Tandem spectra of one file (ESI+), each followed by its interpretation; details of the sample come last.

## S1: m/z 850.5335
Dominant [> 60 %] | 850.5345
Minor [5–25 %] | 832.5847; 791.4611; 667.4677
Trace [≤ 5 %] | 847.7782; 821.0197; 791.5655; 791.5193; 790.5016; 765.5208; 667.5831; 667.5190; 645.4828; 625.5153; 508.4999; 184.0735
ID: Ion C48H78NNaO8P+, likely [M+Na]+ of C48H78NO8P; structure open. Class: Glycerophospholipids. A better scan would help confirm this. tR 5.5 min.
Peaks:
- 791.4611 C45H69NaO8P+
- 850.5345 precursor

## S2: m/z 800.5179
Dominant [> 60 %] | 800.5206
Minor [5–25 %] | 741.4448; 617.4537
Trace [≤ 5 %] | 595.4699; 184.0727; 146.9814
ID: A weak lead: PC 36:6, C44H76NO8P, [M+Na]+. tR 5.6 min.
Peaks:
- 146.9814 C2H5NaO4P+
- 741.4448 C41H67NaO8P+
- 800.5206 precursor

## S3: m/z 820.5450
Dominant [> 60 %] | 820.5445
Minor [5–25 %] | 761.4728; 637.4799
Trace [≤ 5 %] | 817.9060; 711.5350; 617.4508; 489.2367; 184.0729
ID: Ion C44H80NNaO9P+, likely [M+Na]+ of C44H80NO9P; structure open. A better scan would help confirm this. tR 5.6 min.
Peaks:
- 489.2367 C25H39NaO6P+
- 761.4728 C41H71NaO9P+
- 820.5445 precursor

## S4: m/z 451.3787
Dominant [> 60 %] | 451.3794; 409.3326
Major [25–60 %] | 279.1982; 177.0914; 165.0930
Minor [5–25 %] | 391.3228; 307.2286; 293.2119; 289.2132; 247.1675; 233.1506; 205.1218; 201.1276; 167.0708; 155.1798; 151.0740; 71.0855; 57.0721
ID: Neutral losses: C3H6 to 409.3326. Small ions: 155.1798 C11H23+, 71.0855 C5H11+. tR 5.6 min.

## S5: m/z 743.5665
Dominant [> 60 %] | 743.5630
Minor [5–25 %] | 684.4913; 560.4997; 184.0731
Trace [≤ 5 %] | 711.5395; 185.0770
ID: Neutral losses: C3H9N to 684.4913. Candidate ion formulas, none certain: C41H80N2O7P+ (95% of fragment height). tR 5.6 min.

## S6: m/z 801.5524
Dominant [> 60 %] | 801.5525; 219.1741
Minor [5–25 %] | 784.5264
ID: Tentatively Irganox 3114, CC(C)(C)c1cc(Cn2c(=O)n(Cc3cc(C(C)(C)C)c(O)c(C(C)(C)C)c3)c(=O)n(Cc3cc(C(C)(C)C)c(O)c(C(C)(C)C)c3)c2=O)cc(C(C)(C)C)c1O (C48H69N3O6, [M+NH4]+). Class: Benzene and substituted derivatives. tR 5.7 min.
Structure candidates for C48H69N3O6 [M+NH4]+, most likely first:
- Irganox 3114, CC(C)(C)c1cc(Cn2c(=O)n(Cc3cc(C(C)(C)C)c(O)c(C(C)(C)C)c3)c(=O)n(Cc3cc(C(C)(C)C)c(O)c(C(C)(C)C)c3)c2=O)cc(C(C)(C)C)c1O 65%
- other 35%
Peaks:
- 219.1741 C15H23O+
- 784.5264 C48H70N3O6+
- 801.5525 precursor

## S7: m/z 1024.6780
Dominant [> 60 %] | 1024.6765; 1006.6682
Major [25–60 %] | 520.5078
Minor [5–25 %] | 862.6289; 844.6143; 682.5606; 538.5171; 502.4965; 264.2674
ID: [M+H]+ of C52H97NO18; a weak lead is iGb3Cer d18:1/16:0, CCCCCCCCCCCCCC=CC(O)C(COC1OC(CO)C(OC2OC(CO)C(O)C(OC3OC(CO)C(O)C(O)C3O)C2O)C(O)C1O)NC(=O)CCCCCCCCCCCCCCC or something close to it. tR 5.7 min.
Structure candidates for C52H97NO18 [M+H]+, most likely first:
- CCCCCCCCCCCCCC=CC(O)C(COC1OC(CO)C(OC2OC(CO)C(OC3OC(CO)C(O)C(O)C3O)C(O)C2O)C(O)C1O)NC(=O)CCCCCCCCCCCCCCC 27%
- iGb3Cer d18:1/16:0, CCCCCCCCCCCCCC=CC(O)C(COC1OC(CO)C(OC2OC(CO)C(O)C(OC3OC(CO)C(O)C(O)C3O)C2O)C(O)C1O)NC(=O)CCCCCCCCCCCCCCC 7%
- CCCCCCCCCCCCCC=CC(O)C(COC1OC(COC2OC(COC3OC(CO)C(O)C(O)C3O)C(O)C(O)C2O)C(O)C(O)C1O)NC(=O)CCCCCCCCCCCCCCC 4%
- other 62%
Peaks:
- 264.2674 C18H34N+
- 502.4965 C34H64NO+
- 682.5606 C40H76NO7+
- 844.6143 C46H86NO12+
- 862.6289 C46H88NO13+
- 1006.6682 C52H96NO17+
- 1024.6765 precursor

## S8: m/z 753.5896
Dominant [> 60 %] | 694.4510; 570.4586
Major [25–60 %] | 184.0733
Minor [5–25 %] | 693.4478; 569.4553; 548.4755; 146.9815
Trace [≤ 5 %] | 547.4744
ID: Best ion formula, uncertain: C43H82N2O6P+. tR 5.7 min.

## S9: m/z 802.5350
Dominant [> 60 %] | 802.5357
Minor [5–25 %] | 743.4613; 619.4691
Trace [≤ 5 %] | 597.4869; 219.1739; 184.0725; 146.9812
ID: Likely the lipid PC 36:5 (C44H78NO8P, [M+Na]+). tR 5.8 min.
Peaks:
- 146.9812 C2H5NaO4P+
- 219.1739 C15H23O+
- 743.4613 C41H69NaO8P+
- 802.5357 precursor

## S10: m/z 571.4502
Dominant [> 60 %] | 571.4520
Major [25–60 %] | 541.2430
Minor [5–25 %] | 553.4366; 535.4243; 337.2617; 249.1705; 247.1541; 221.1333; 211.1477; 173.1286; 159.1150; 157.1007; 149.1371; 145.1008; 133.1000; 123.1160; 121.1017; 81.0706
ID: Best ion formula, uncertain: C40H59O2+. tR 5.8 min.

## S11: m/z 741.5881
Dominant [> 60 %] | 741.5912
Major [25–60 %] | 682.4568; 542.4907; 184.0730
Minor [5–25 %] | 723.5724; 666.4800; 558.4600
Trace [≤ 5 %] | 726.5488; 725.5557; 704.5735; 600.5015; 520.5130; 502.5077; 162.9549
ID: Best ion formula, uncertain: C42H82N2O6P+. tR 5.8 min.
Peaks:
- 162.9549 C2N2O5P+
- 184.0730 C5H15NO4P+
- 542.4907 C36H64NO2+
- 725.5557 C41H78N2O6P+
- 741.5912 precursor

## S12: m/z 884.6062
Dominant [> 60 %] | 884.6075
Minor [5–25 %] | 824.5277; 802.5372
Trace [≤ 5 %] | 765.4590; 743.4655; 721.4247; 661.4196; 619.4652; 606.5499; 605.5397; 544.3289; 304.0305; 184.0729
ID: A weak lead: Hex2Cer 34:1;O2, C46H87NO13, [M+Na]+. Another ion of the same compound would help confirm this. tR 5.9 min.
Peaks:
- 304.0305 C10H10NO10+
- 544.3289 C24H50NO12+
- 605.5397 C38H71NO4+•
- 661.4196 C34H61O12+
- 884.6075 precursor

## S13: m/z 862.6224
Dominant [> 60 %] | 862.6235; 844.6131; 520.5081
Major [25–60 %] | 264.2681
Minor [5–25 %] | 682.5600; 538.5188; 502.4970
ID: A weak lead: Hex2Cer 34:1;O2, C46H87NO13, [M+H]+. tR 5.9 min.
Peaks:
- 264.2681 C18H34N+
- 502.4970 C34H64NO+
- 520.5081 C34H66NO2+
- 538.5188 C34H68NO3+
- 682.5600 C40H76NO7+
- 844.6131 C46H86NO12+
- 862.6235 precursor

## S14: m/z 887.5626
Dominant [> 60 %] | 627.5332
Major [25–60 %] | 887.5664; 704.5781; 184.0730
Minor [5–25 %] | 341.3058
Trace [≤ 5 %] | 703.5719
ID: A weak lead: PI 38:4, C47H83O13P, [M+H]+. tR 5.9 min.
Peaks:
- 184.0730 C9H12O4+•
- 341.3058 C21H41O3+
- 627.5332 C41H71O4+
- 703.5719 C40H79O9+
- 887.5664 precursor

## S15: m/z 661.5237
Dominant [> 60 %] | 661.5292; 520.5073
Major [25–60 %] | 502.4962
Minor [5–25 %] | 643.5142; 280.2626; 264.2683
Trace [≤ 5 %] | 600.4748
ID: Likely the lipid PE-Cer 34:1;O2 (C36H73N2O6P, [M+H]+). tR 6.0 min.
Peaks:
- 264.2683 C18H34N+
- 280.2626 C18H34NO+
- 502.4962 C34H64NO+
- 520.5073 C34H66NO2+
- 600.4748 C34H67NO5P+
- 643.5142 C36H72N2O5P+
- 661.5292 precursor

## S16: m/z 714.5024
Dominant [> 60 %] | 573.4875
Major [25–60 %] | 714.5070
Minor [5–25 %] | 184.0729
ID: Best ion formula, uncertain: C39H73NO8P+. tR 6.1 min.
Peaks:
- 184.0729 C5H15NO4P+
- 573.4875 C37H65O4+
- 714.5070 precursor

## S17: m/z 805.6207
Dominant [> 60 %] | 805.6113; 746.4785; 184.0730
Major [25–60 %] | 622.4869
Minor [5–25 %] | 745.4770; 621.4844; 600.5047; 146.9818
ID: Ion C47H86N2O6P+, likely [M+H]+ of C47H85N2O6P; structure open. A better scan would help confirm this. tR 6.1 min.
Peaks:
- 184.0730 C5H15NO4P+

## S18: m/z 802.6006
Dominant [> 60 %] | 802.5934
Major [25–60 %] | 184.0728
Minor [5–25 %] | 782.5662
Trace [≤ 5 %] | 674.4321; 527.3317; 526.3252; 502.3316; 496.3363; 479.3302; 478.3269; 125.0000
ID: Ion C44H85NO9P+, likely [M+H]+ of C44H84NO9P; structure open. tR 6.3 min.
Peaks:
- 125.0000 C2H6O4P+
- 184.0728 C5H15NO4P+
- 478.3269 C24H49NO6P+
- 496.3363 C24H51NO7P+
- 502.3316 C26H49NO6P+
- 527.3317 C25H52O9P+
- 802.5934 precursor

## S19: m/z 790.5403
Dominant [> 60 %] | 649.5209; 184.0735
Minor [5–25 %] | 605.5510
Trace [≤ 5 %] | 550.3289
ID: Best ion formula, uncertain: C45H77NO8P+. Class: Glycerophospholipids. tR 6.4 min.
Peaks:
- 184.0735 C5H15NO4P+
- 550.3289 C30H49NO6P+
- 605.5510 C39H73O4+
- 649.5209 C43H69O4+

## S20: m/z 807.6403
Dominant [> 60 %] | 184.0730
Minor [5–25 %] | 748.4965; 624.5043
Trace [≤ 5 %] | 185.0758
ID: A weak lead: SM 42:5;O2, C47H87N2O6P, [M+H]+. tR 6.6 min.
Peaks:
- 184.0730 C5H15NO4P+

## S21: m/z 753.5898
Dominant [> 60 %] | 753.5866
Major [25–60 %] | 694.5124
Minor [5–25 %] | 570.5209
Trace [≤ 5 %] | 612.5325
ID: Likely the lipid SM 36:1;O2 (C41H83N2O6P, [M+Na]+). tR 6.7 min.
Peaks:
- 694.5124 C38H74NNaO6P+
- 753.5866 precursor

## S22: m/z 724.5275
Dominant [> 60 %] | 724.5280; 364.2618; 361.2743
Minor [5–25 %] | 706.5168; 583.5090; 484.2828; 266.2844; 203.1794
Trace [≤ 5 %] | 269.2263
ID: A weak lead: PE O-36:5, C41H74NO7P, [M+H]+. tR 6.7 min.
Peaks:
- 203.1794 C15H23+
- 266.2844 C18H36N+
- 269.2263 C20H29+
- 361.2743 C23H37O3+
- 484.2828 C25H43NO6P+
- 583.5090 C39H67O3+
- 706.5168 C41H73NO6P+
- 724.5280 precursor

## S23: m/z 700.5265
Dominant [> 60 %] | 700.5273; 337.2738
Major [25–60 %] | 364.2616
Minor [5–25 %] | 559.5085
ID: A weak lead: PE O-34:3, C39H74NO7P, [M+H]+. tR 6.8 min.
Peaks:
- 337.2738 C21H37O3+
- 559.5085 C37H67O3+
- 700.5273 precursor

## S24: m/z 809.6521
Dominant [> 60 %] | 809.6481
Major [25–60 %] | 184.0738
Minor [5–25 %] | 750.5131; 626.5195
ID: Ion C47H90N2O6P+, likely [M+H]+ of C47H89N2O6P; structure open. A better scan would help confirm this. tR 6.9 min.
Peaks:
- 184.0738 C5H15NO4P+
- 809.6481 precursor

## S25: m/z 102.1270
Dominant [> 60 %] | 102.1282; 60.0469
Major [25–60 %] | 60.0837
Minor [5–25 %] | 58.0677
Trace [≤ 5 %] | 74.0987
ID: Best ion formula, uncertain: C6H16N+. tR 7.1 min.

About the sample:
Organism or sample type: Homo sapiens
Preparation in this study: Serum lipid extraction.
Clinical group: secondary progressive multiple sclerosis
Material: serum
Method: LC-QTOF positive mode
Study: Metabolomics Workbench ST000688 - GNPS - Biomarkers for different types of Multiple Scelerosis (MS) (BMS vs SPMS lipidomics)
